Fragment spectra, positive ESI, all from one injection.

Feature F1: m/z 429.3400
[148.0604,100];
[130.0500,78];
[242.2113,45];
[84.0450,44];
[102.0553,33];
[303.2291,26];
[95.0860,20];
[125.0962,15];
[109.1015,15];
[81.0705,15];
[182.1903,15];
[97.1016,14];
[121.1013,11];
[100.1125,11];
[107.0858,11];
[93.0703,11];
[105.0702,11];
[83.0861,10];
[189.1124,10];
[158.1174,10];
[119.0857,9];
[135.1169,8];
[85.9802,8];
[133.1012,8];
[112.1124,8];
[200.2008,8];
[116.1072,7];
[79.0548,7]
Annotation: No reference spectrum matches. Formula: undetermined. Fragments with one fitting formula: 130.0500 C5H8NO3+, 119.0857 C9H11+, 116.1072 C6H14NO+, 112.1124 C7H14N+, 109.1015 C8H13+, 107.0858 C8H11+, 105.0702 C8H9+, 102.0553 C4H8NO2+, 100.1125 C6H14N+, 97.1016 C7H13+, 95.0860 C7H11+, 93.0703 C7H9+, 84.0450 C4H6NO+, 83.0861 C6H11+, 81.0705 C6H9+, 79.0548 C6H7+. Commonly read as 84.0450 (glutamate or glutamine fragment), though other structures fit. Observed at 243 s.

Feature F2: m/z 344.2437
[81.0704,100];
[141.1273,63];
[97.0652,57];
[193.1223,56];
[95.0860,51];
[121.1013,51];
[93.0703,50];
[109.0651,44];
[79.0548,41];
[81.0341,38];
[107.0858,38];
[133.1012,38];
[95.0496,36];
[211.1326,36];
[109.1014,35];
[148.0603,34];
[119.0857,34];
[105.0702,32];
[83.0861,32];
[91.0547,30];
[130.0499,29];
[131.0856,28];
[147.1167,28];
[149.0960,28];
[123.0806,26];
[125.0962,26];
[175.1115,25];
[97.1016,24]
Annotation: Ion formula probably C18H34NO5+. Observed at 240 s.
Fragment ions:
79.0548: C6H7+
81.0341: C5H5O+
81.0704: C6H9+
83.0861: C6H11+
91.0547: C7H7+
93.0703: C7H9+
95.0496: C6H7O+
95.0860: C7H11+
97.0652: C6H9O+
97.1016: C7H13+
105.0702: C8H9+
107.0858: C8H11+
109.0651: C7H9O+
109.1014: C8H13+
119.0857: C9H11+
123.0806: C8H11O+
131.0856: C10H11+
141.1273: C9H17O+
147.1167: C11H15+ (loss of C7H19NO5)
149.0960: C10H13O+ (loss of C8H21NO4)
175.1115: C12H15O+ (loss of C6H19NO4)
211.1326: C12H19O3+ (loss of C6H15NO2)

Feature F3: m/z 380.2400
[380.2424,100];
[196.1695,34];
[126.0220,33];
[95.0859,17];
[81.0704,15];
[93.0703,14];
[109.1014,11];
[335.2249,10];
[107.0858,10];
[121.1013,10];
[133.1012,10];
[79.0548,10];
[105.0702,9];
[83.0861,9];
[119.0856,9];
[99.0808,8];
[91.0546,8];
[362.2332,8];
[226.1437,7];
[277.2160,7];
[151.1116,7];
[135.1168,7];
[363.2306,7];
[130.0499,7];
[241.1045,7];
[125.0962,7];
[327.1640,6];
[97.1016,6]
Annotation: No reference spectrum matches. Formula: undetermined. Fragments with one fitting formula: 130.0499 C5H8NO3+, 119.0856 C9H11+, 109.1014 C8H13+, 107.0858 C8H11+, 105.0702 C8H9+, 99.0808 C6H11O+, 97.1016 C7H13+, 95.0859 C7H11+, 93.0703 C7H9+, 91.0546 C7H7+, 83.0861 C6H11+, 81.0704 C6H9+, 79.0548 C6H7+. Commonly read as 91.0546 (benzyl or tropylium), though other structures fit. Observed at 250 s.

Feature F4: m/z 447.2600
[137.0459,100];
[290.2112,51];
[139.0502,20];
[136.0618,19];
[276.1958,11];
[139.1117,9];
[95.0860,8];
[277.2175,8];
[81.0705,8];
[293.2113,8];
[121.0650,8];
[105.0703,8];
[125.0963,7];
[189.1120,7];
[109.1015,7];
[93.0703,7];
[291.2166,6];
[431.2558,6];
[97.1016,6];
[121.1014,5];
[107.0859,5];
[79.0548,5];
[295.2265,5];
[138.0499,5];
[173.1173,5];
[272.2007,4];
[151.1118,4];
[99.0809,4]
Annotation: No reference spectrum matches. Formula candidates: C23H35N4O5+ (90% of fragment height). Top candidate: [M+H]+ of C23H34N4O5. If C23H35N4O5+: assigned ions: 295.2265 C18H31O3+, 293.2113 C18H29O3+, 290.2112 C18H28NO2+, 277.2175 C18H29O2+, 276.1958 C17H26NO2+, 272.2007 C18H26NO+, 189.1120 C9H17O4+, 173.1173 C9H17O3+, 151.1118 C10H15O+, 139.1117 C9H15O+, 137.0459 C5H5N4O+, 121.0650 C8H9O+, 109.1015 C8H13+, 107.0859 C8H11+, 105.0703 C8H9+, 99.0809 C6H11O+, 97.1016 C7H13+, 95.0860 C7H11+, 93.0703 C7H9+, 81.0705 C6H9+, 79.0548 C6H7+. Observed at 243 s.

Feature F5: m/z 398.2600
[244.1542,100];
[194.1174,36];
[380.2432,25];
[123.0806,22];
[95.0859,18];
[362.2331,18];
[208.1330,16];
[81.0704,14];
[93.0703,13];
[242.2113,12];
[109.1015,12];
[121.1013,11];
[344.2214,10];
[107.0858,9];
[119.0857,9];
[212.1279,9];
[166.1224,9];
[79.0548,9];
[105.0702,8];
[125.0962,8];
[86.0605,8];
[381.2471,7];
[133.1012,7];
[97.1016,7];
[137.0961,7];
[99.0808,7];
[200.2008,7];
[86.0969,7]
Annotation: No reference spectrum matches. Formula: undetermined. Fragments with one fitting formula: 137.0961 C9H13O+, 123.0806 C8H11O+, 119.0857 C9H11+, 109.1015 C8H13+, 107.0858 C8H11+, 105.0702 C8H9+, 99.0808 C6H11O+, 97.1016 C7H13+, 95.0859 C7H11+, 93.0703 C7H9+, 86.0969 C5H12N+, 86.0605 C4H8NO+, 81.0704 C6H9+, 79.0548 C6H7+. Observed at 247 s.

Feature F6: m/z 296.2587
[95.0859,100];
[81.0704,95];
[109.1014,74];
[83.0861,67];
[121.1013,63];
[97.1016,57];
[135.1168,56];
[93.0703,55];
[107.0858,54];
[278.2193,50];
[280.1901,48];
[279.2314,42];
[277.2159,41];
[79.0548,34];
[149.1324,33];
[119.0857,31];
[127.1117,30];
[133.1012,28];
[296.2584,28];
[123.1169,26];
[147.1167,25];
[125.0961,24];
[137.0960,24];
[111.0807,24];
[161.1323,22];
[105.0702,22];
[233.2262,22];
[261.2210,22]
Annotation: Ion formula probably C18H34NO2+. Observed at 247 s.
Fragment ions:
79.0548: C6H7+
81.0704: C6H9+
83.0861: C6H11+
93.0703: C7H9+
95.0859: C7H11+
97.1016: C7H13+ (loss of C11H21NO2)
105.0702: C8H9+ (loss of C10H25NO2)
107.0858: C8H11+ (loss of C10H23NO2)
109.1014: C8H13+ (loss of C10H21NO2)
111.0807: C7H11O+ (loss of C11H23NO)
119.0857: C9H11+ (loss of C9H23NO2)
123.1169: C9H15+ (loss of C9H19NO2)
127.1117: C8H15O+ (loss of C10H19NO)
137.0960: C9H13O+ (loss of C9H21NO)
147.1167: C11H15+ (loss of C7H19NO2)
149.1324: C11H17+ (loss of C7H17NO2)
161.1323: C12H17+ (loss of C6H17NO2)
233.2262: C17H29+ (loss of CH5NO2)
261.2210: C18H29O+ (loss of H2O + NH3)
279.2314: C18H31O2+ (loss of NH3)
296.2584: precursor

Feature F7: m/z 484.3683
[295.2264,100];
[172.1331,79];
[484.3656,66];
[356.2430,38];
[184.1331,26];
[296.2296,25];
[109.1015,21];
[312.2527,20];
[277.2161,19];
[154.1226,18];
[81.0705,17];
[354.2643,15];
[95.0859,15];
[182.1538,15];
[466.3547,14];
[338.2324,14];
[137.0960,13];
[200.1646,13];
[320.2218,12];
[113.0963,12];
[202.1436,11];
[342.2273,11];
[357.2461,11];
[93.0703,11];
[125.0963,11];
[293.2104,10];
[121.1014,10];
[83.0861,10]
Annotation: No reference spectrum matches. Formula: undetermined. Fragments with one fitting formula: 137.0960 C9H13O+, 113.0963 C7H13O+, 109.1015 C8H13+, 95.0859 C7H11+, 93.0703 C7H9+, 83.0861 C6H11+, 81.0705 C6H9+. Observed at 244 s.

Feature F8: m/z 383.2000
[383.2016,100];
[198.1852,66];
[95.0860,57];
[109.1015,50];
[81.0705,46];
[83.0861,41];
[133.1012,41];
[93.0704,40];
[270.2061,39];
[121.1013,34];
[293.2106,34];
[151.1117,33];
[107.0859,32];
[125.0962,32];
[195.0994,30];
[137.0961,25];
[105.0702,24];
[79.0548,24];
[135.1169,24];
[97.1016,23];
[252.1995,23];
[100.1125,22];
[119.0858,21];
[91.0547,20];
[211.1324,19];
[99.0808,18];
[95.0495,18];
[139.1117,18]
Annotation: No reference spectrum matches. Formula candidates: C19H31N2O4S+ (91% of fragment height). Fragments with one fitting formula: 139.1117 C9H15O+, 137.0961 C9H13O+, 119.0858 C9H11+, 109.1015 C8H13+, 107.0859 C8H11+, 105.0702 C8H9+, 100.1125 C6H14N+, 99.0808 C6H11O+, 97.1016 C7H13+, 95.0860 C7H11+, 95.0495 C6H7O+, 93.0704 C7H9+, 91.0547 C7H7+, 83.0861 C6H11+, 81.0705 C6H9+, 79.0548 C6H7+. Commonly read as 91.0547 (benzyl or tropylium), though other structures fit. Observed at 245 s.

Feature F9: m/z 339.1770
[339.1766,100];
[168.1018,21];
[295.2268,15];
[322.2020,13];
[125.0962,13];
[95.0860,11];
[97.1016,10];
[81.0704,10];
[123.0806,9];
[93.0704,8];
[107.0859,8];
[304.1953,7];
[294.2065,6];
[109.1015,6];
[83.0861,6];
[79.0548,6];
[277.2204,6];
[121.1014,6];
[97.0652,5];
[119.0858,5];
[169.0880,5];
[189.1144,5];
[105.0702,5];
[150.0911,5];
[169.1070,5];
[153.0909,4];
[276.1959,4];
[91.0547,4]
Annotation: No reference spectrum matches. Formula: undetermined. Fragments with one fitting formula: 123.0806 C8H11O+, 119.0858 C9H11+, 109.1015 C8H13+, 107.0859 C8H11+, 105.0702 C8H9+, 97.1016 C7H13+, 97.0652 C6H9O+, 95.0860 C7H11+, 93.0704 C7H9+, 91.0547 C7H7+, 83.0861 C6H11+, 81.0704 C6H9+, 79.0548 C6H7+. Commonly read as 91.0547 (benzyl or tropylium), though other structures fit. Observed at 246 s.

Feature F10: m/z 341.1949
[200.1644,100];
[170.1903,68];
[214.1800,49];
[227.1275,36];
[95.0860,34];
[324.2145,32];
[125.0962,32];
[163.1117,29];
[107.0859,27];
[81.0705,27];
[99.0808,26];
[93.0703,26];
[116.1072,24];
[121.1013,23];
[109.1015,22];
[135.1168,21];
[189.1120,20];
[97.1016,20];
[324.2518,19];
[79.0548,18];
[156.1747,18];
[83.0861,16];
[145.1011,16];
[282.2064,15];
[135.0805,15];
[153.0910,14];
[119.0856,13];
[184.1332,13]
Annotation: Ion formula probably C18H29O6+. This scan alone may not settle the call. Observed at 243 s.
Fragment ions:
79.0548: C6H7+
81.0705: C6H9+
83.0861: C6H11+
93.0703: C7H9+
95.0860: C7H11+
97.1016: C7H13+
99.0808: C6H11O+
107.0859: C8H11+
109.1015: C8H13+
119.0856: C9H11+
135.0805: C9H11O+
145.1011: C11H13+ (loss of C7H16O6)
153.0910: C9H13O2+ (loss of C9H16O4)
163.1117: C11H15O+ (loss of C7H14O5)
189.1120: C9H17O4+ (loss of C9H12O2)
227.1275: C12H19O4+ (loss of C6H10O2)

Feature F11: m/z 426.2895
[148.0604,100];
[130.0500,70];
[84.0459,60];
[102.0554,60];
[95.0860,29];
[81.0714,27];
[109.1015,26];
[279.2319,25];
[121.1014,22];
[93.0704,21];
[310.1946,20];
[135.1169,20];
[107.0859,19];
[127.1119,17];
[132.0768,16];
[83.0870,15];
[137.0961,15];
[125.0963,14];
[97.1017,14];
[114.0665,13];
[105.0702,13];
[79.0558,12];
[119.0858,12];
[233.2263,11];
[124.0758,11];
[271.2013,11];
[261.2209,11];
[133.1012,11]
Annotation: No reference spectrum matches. Formula: undetermined. Fragments with one fitting formula: 137.0961 C9H13O+, 130.0500 C5H8NO3+, 127.1119 C8H15O+, 124.0758 C7H10NO+, 119.0858 C9H11+, 114.0665 C4H8N3O+, 109.1015 C8H13+, 107.0859 C8H11+, 105.0702 C8H9+, 102.0554 C4H8NO2+, 97.1017 C7H13+, 95.0860 C7H11+, 93.0704 C7H9+. Observed at 242 s.

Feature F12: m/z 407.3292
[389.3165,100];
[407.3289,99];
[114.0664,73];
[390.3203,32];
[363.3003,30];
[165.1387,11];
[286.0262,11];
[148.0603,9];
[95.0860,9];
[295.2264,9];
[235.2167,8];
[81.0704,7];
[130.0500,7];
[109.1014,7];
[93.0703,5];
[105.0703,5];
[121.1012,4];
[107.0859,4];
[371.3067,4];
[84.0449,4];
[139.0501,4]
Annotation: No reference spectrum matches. Formula: undetermined. Fragments with one fitting formula: 165.1387 C10H17N2+, 130.0500 C5H8NO3+, 114.0664 C4H8N3O+, 109.1014 C8H13+, 95.0860 C7H11+, 93.0703 C7H9+, 81.0704 C6H9+. Observed at 248 s.

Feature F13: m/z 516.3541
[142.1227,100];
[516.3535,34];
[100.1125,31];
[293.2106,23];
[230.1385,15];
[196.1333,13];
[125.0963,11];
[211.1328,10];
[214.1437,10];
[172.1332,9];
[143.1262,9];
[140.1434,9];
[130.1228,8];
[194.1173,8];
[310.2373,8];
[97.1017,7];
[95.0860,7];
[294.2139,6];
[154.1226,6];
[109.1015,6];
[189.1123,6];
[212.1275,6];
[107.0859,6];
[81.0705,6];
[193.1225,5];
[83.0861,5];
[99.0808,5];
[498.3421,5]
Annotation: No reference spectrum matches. Formula candidates: C27H50NO8+ (92% of fragment height). Top candidate: [M+H]+ of C27H49NO8. If C27H50NO8+: fragment formulas: 498.3421 C27H48NO7+, 310.2373 C18H32NO3+, 293.2106 C18H29O3+, 230.1385 C11H20NO4+, 214.1437 C11H20NO3+, 211.1328 C12H19O3+, 196.1333 C11H18NO2+, 194.1173 C11H16NO2+, 193.1225 C12H17O2+, 189.1123 C9H17O4+, 172.1332 C9H18NO2+, 154.1226 C9H16NO+, 142.1227 C8H16NO+, 140.1434 C9H18N+, 130.1228 C7H16NO+, 109.1015 C8H13+, 107.0859 C8H11+, 100.1125 C6H14N+, 99.0808 C6H11O+, 97.1017 C7H13+, 95.0860 C7H11+, 83.0861 C6H11+, 81.0705 C6H9+. Observed at 241 s.

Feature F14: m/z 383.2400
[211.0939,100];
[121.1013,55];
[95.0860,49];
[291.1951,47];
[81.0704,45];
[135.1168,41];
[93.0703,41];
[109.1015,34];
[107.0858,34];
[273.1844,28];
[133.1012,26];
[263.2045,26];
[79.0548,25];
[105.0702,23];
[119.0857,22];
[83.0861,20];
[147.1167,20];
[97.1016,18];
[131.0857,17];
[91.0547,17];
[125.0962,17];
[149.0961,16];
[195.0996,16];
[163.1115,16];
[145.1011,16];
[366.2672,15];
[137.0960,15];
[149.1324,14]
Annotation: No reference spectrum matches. Formula candidates: C19H36NaO6+ (96% of fragment height). Fragments with one fitting formula: 149.1324 C11H17+, 149.0961 C10H13O+, 147.1167 C11H15+, 145.1011 C11H13+, 137.0960 C9H13O+, 131.0857 C10H11+, 119.0857 C9H11+, 109.1015 C8H13+, 107.0858 C8H11+, 105.0702 C8H9+, 97.1016 C7H13+, 95.0860 C7H11+, 93.0703 C7H9+, 91.0547 C7H7+, 83.0861 C6H11+, 81.0704 C6H9+, 79.0548 C6H7+. Commonly read as 91.0547 (benzyl or tropylium), though other structures fit. Observed at 249 s.

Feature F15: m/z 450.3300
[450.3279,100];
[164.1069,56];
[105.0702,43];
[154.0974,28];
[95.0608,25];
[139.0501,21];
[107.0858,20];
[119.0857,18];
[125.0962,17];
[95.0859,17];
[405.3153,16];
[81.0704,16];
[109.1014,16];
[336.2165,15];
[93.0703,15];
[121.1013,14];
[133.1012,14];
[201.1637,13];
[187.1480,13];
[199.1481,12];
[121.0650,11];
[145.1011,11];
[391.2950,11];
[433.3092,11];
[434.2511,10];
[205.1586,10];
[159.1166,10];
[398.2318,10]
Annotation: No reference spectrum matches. Formula: undetermined. Fragments with one fitting formula: 159.1166 C12H15+, 154.0974 C7H12N3O+, 145.1011 C11H13+, 139.0501 C6H7N2O2+, 121.0650 C8H9O+, 119.0857 C9H11+, 109.1014 C8H13+, 107.0858 C8H11+, 105.0702 C8H9+, 95.0859 C7H11+, 95.0608 C5H7N2+, 93.0703 C7H9+, 81.0704 C6H9+. Observed at 248 s.

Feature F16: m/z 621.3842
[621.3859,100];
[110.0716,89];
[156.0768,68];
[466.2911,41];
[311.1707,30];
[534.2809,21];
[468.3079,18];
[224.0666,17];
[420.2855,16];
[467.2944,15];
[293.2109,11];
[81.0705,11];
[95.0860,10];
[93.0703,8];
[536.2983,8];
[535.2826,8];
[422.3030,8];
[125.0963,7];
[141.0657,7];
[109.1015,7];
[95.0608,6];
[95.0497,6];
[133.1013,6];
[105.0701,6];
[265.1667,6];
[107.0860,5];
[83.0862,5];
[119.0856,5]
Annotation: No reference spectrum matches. Formula: undetermined. Fragments with one fitting formula: 156.0768 C6H10N3O2+, 141.0657 C6H9N2O2+, 119.0856 C9H11+, 110.0716 C5H8N3+, 109.1015 C8H13+, 107.0860 C8H11+, 105.0701 C8H9+, 95.0860 C7H11+, 95.0608 C5H7N2+, 95.0497 C6H7O+, 93.0703 C7H9+, 83.0862 C6H11+, 81.0705 C6H9+. Commonly read as 110.0716 (histidine immonium), though other structures fit. Observed at 244 s.

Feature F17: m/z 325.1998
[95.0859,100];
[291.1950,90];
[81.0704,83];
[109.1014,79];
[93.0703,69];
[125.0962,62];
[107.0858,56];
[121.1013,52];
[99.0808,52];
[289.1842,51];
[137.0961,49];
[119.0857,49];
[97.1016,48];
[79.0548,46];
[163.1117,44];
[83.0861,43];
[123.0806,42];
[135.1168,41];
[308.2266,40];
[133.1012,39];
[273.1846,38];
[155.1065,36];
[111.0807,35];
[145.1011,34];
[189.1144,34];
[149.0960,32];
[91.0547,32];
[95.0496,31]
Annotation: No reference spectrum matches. Formula: undetermined. Fragments with one fitting formula: 145.1011 C11H13+, 137.0961 C9H13O+, 123.0806 C8H11O+, 119.0857 C9H11+, 111.0807 C7H11O+, 109.1014 C8H13+, 107.0858 C8H11+, 99.0808 C6H11O+, 97.1016 C7H13+, 95.0859 C7H11+, 95.0496 C6H7O+, 93.0703 C7H9+, 91.0547 C7H7+, 83.0861 C6H11+, 81.0704 C6H9+, 79.0548 C6H7+. Commonly read as 91.0547 (benzyl or tropylium), though other structures fit. Observed at 245 s.

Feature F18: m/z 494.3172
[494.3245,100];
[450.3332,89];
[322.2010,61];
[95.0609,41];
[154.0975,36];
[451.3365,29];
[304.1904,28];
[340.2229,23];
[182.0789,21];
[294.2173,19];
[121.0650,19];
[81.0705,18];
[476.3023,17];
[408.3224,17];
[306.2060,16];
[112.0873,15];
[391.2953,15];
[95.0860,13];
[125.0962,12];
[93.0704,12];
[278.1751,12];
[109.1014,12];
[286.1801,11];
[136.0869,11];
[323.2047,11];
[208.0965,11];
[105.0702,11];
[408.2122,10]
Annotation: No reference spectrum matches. Formula: undetermined. Fragments with one fitting formula: 154.0975 C7H12N3O+, 136.0869 C7H10N3+, 121.0650 C8H9O+, 112.0873 C5H10N3+, 109.1014 C8H13+, 105.0702 C8H9+, 95.0860 C7H11+, 95.0609 C5H7N2+, 93.0704 C7H9+, 81.0705 C6H9+. Observed at 244 s.

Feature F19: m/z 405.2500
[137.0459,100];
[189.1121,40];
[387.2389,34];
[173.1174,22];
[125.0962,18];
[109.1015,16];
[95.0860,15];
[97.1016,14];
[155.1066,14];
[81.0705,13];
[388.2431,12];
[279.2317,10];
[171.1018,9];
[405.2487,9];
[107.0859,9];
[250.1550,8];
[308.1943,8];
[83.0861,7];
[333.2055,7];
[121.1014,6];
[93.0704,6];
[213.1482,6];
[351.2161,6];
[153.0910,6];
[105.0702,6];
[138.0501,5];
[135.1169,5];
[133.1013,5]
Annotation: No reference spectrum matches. Formula candidates: C21H33N4O4+ (92% of fragment height). Top candidate: [M+H]+ of C21H32N4O4. If C21H33N4O4+: fragments: 387.2389 C21H31N4O3+, 279.2317 C18H31O2+, 250.1550 C13H20N3O2+, 213.1482 C12H21O3+, 189.1121 C9H17O4+, 173.1174 C9H17O3+, 171.1018 C9H15O3+, 155.1066 C9H15O2+, 153.0910 C9H13O2+, 137.0459 C5H5N4O+, 109.1015 C8H13+, 107.0859 C8H11+, 105.0702 C8H9+, 97.1016 C7H13+, 95.0860 C7H11+, 93.0704 C7H9+, 83.0861 C6H11+, 81.0705 C6H9+. Observed at 243 s.

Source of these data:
Study organism: Homo sapiens
Instrument: Q Exactive
Preparation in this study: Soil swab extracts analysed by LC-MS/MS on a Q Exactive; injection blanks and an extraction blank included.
Sample: health: post rupture; treatment: corpse decomposition; time: 18 days since placement; material: soil beneath corpse left hip; setting: pine forest
Title: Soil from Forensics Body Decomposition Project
